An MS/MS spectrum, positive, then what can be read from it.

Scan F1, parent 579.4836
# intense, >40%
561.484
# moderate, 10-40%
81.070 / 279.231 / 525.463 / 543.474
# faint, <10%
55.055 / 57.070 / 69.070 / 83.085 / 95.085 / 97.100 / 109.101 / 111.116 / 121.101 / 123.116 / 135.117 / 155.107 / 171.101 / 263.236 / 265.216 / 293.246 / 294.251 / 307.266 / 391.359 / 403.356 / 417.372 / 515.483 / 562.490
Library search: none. No confident formula. By mass alone: 155.107 C9H15O2+, 123.116 C9H15+, 121.101 C9H13+, 109.101 C8H13+, 95.085 C7H11+, 83.085 C6H11+, 81.070 C6H9+, 69.070 C5H9+, 55.055 C4H7+.

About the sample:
Sample origin: Homo sapiens
Acquired on: 6545 Q-TOF LC/MS
Dose: 50 uL injection
Data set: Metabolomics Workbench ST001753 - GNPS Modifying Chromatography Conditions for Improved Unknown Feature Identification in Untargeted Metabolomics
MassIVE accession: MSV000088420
